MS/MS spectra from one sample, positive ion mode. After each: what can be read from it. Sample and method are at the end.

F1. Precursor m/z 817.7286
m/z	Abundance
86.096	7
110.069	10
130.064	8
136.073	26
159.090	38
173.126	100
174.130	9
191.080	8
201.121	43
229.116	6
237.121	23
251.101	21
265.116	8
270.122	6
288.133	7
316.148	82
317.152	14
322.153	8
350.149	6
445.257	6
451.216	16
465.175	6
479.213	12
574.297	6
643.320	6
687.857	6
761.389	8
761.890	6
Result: Small ions: 159.090 C10H11N2+, 130.064 C9H8N+, 86.096 C5H12N+. Often a marker: 159.090 (tryptophan immonium); isomers are possible. RT 249 s.

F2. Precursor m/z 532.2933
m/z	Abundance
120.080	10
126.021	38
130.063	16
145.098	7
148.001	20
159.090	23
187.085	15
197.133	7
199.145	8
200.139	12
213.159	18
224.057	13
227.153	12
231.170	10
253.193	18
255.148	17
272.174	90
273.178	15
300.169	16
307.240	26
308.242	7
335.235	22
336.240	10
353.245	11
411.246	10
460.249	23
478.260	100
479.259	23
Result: C26H46NO8S+; most likely C26H45NO8S as [M+H]+. No structure assigned. Likely class: Steroids and steroid derivatives. Confidence 0.86. RT 247 s.
Structure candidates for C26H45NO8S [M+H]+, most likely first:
CC(CC(O)C(=O)NCCS(=O)(=O)O)C1CCC2C3C(O)CC4CC(O)CCC4(C)C3CC(O)C12C, p=45%
CC(CC(O)C(=O)NCCS(=O)(=O)O)C1CC(O)C2C3C(O)CC4CC(O)CCC4(C)C3CCC12C, p=5%
something else, p=50%
Annotated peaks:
479.259 = C23H43O8S+ (loss of C3H3N)
478.260 = C26H40NO5S+ (loss of 3 H2O)
460.249 = C26H38NO4S+ (loss of H8O4)
253.193 = C19H25+
231.170 = C16H23O+
224.057 = C7H14NO5S+
199.145 = C15H19+
197.133 = C12H21S+
130.063 = C9H8N+
126.021 = C2H8NO3S+

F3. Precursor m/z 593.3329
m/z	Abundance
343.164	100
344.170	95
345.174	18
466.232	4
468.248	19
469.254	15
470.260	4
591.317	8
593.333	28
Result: C33H45N4O6+; most likely C33H44N4O6 as [M+H]+. No structure assigned. Likely class: Tetrapyrroles and derivatives. Confidence 0.88. RT 246 s.
Structure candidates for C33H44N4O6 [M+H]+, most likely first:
CCC1=C(C)C(=O)NC1CC1=NC(=Cc2[nH]c(CC3NC(=O)C(CC)C3C)c(C)c2CCC(=O)O)C(CCC(=O)O)=C1C (in silico), p=12%
CCC=C(C)C(Cc1[nH]c(C=C2N=C(CC3NC(=O)C(C)=C3CC)C(C)=C2CCC(=O)O)c(CCC(=O)O)c1C)NC=O, p=4%
something else, p=84%
Annotated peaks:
593.333 = C33H45N4O6+ (precursor)
469.254 = C28H37O6+
344.170 = C22H22N3O+

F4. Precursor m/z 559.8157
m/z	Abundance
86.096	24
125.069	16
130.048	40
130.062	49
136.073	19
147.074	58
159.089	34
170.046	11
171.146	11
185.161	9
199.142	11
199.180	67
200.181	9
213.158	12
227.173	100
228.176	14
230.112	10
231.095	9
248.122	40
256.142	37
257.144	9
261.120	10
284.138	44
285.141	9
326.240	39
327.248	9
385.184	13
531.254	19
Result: Small ions: 147.074 C5H11N2O3+, 86.096 C5H12N+. Often a marker: 86.096 (leucine or isoleucine immonium); isomers are possible. RT 248 s.

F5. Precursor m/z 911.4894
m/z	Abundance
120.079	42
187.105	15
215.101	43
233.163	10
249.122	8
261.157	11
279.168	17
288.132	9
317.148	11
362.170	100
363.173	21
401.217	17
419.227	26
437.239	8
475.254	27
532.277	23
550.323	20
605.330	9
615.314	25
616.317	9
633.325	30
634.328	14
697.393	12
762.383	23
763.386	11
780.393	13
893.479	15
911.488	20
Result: C45H67N8O12+; most likely C45H66N8O12 as [M+H]+. No structure assigned. Confidence 0.73. RT 267 s.
Annotated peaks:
911.488 = C45H67N8O12+ (precursor)
288.132 = C15H18N3O3+
279.168 = C15H23N2O3+
261.157 = C15H21N2O2+
249.122 = C13H17N2O3+
233.163 = C14H21N2O+
187.105 = C8H15N2O3+

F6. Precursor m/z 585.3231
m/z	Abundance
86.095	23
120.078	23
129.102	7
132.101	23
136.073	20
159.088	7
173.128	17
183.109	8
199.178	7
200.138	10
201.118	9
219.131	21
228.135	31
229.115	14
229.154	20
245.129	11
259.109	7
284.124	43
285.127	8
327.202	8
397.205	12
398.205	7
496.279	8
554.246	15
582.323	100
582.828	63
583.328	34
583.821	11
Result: Small ions: 86.095 C5H12N+. Often a marker: 86.095 (leucine or isoleucine immonium); isomers are possible. RT 242 s.

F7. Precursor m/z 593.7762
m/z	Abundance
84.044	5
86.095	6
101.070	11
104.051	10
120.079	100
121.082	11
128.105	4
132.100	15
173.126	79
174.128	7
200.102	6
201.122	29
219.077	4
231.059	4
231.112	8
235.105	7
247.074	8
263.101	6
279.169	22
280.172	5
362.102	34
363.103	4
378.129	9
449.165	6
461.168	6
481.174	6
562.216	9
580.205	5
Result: Small ions: 101.070 C4H9N2O+, 86.095 C5H12N+. RT 263 s.

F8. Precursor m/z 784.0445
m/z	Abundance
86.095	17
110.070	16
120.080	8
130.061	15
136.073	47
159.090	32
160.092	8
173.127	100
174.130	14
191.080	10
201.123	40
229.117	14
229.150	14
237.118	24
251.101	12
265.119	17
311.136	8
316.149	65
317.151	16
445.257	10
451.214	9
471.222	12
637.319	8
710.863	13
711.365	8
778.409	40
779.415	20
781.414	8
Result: Small ions: 86.095 C5H12N+. Often a marker: 86.095 (leucine or isoleucine immonium); isomers are possible. RT 253 s.

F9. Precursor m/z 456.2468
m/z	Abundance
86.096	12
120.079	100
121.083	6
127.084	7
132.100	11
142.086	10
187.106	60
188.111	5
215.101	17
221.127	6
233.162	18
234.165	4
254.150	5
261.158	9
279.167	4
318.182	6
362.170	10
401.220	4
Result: Small ions: 142.086 C7H12NO2+, 86.096 C5H12N+. RT 268 s.

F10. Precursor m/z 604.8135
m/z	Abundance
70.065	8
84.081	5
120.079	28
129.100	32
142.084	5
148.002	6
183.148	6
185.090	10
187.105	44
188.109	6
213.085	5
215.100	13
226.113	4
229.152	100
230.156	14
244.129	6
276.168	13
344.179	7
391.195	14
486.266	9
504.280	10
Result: Small ions: 84.081 C5H10N+, 70.065 C4H8N+. RT 257 s.

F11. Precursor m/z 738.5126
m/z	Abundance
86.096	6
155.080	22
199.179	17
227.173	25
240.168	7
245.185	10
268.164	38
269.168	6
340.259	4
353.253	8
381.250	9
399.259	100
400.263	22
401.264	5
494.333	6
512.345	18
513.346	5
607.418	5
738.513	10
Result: C37H68N7O8+; most likely C37H67N7O8 as [M+H]+. No structure assigned. Likely class: Carboxylic acids and derivatives. Confidence 0.86. RT 266 s.
Annotated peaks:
738.513 = C37H68N7O8+ (precursor)
494.333 = C25H44N5O5+
381.250 = C24H33N2O2+
245.185 = C12H25N2O3+
240.168 = C12H22N3O2+
227.173 = C12H23N2O2+
199.179 = C11H23N2O+
155.080 = C7H11N2O2+
86.096 = C5H12N+

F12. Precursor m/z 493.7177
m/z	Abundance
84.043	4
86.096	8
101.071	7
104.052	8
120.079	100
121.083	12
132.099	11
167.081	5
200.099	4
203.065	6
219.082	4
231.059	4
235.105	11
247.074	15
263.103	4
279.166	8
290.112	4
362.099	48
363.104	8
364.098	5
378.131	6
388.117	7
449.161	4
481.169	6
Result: Small ions: 101.071 C4H9N2O+, 86.096 C5H12N+. RT 249 s.

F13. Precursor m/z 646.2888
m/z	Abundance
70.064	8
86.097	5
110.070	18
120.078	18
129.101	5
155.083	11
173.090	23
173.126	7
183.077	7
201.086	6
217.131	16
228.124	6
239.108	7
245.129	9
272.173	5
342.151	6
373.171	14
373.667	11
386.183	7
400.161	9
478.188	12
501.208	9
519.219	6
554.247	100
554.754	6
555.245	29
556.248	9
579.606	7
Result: Small ions: 86.097 C5H12N+, 70.064 C4H8N+. RT 238 s.

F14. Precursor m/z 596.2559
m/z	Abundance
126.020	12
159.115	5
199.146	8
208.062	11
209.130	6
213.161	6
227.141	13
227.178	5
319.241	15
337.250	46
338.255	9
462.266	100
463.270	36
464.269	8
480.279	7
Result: Tentatively 3-Sulfocholyltaurine, CC(CCC(=O)NCCS(=O)(=O)O)C1CCC2C3C(O)CC4CC(OS(=O)(=O)O)CCC4(C)C3CC(O)C12C or a related isomer (C26H45NO10S2, [M+H]+). Confidence 0.53. RT 235 s.
Structure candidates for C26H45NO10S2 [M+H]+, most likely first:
3-Sulfocholyltaurine, CC(CCC(=O)NCCS(=O)(=O)O)C1CCC2C3C(O)CC4CC(OS(=O)(=O)O)CCC4(C)C3CC(O)C12C, p=40%
CC(CCC(=O)NCCS(=O)(=O)O)C1CCC2C3C(OS(=O)(=O)O)CC4CC(O)CCC4(C)C3CC(O)C12C, p=13%
CC(CCC(=O)NCCS(=O)(=O)O)C1CCC2C3C(OS(=O)(=O)O)C(O)C4CC(O)CCC4(C)C3CCC12C, p=6%
something else, p=41%
Annotated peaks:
227.178 = C17H23+
227.141 = C16H19O+
213.161 = C16H21+
209.130 = C16H17+
208.062 = C7H14NO4S+
199.146 = C15H19+
159.115 = C12H15+
126.020 = C2H8NO3S+

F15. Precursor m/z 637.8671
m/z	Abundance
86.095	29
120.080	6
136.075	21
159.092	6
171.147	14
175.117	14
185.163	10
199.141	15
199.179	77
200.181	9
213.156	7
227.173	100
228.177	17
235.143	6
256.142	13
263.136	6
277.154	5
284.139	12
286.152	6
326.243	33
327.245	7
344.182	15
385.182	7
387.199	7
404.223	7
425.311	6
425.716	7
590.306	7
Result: Small ions: 86.095 C5H12N+. Often a marker: 86.095 (leucine or isoleucine immonium); isomers are possible. RT 233 s.

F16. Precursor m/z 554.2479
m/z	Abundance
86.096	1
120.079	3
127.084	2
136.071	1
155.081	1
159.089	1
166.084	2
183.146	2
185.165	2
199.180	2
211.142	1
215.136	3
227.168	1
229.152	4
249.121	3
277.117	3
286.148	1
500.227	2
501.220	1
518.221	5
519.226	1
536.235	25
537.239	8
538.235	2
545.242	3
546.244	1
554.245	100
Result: Tentatively taurohyocholic acid, CC(CCC(=O)NCCS(=O)(=O)O)C1CCC2C3C(O)C(O)C4CC(O)CCC4(C)C3CCC12C or a related isomer (C26H45NO7S, [M+K]+). This ion alone may not settle the call. Confidence 0.56. RT 242 s.
Annotated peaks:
554.245 = C26H45KNO7S+ (precursor)
536.235 = C26H43KNO6S+ (loss of H2O)
501.220 = C23H42KO7S+ (loss of C3H3N)
249.121 = C13H22KO2+
211.142 = C11H24KO+
166.084 = C9H12NO2+
155.081 = C7H16KO+
86.096 = C5H12N+

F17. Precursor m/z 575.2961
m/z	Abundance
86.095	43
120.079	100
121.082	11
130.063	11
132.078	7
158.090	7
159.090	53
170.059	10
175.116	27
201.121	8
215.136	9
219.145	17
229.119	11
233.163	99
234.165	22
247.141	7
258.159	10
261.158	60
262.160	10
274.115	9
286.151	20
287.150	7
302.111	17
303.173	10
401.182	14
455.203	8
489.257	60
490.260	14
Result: Small ions: 86.095 C5H12N+. Often a marker: 86.095 (leucine or isoleucine immonium); isomers are possible. RT 235 s.

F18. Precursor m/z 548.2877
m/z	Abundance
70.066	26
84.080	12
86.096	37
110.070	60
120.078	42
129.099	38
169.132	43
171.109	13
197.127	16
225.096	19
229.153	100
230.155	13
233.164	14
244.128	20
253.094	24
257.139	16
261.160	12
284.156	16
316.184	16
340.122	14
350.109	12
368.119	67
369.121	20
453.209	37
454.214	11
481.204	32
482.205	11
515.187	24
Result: Best ion formula, uncertain: C26H46NO9S+. This ion alone may not settle the call. RT 233 s.

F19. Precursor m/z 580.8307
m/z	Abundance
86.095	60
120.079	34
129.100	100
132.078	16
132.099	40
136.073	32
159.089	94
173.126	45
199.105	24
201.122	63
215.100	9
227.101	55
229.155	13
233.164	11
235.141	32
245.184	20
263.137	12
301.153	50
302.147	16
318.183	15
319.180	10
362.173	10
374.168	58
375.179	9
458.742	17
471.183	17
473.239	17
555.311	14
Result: Small ions: 86.095 C5H12N+. Often a marker: 86.095 (leucine or isoleucine immonium); isomers are possible. RT 237 s.

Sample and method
Organism or sample type: Mus musculus
Acquired on: impact
Preparation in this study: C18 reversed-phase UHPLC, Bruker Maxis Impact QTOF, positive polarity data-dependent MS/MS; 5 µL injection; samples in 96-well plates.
Study design: Untargeted LC-MS/MS metabolomics of a large set of mouse-derived samples arranged in 96-well plates, with solvent blanks, 50% methanol controls and standard mix QCs.
This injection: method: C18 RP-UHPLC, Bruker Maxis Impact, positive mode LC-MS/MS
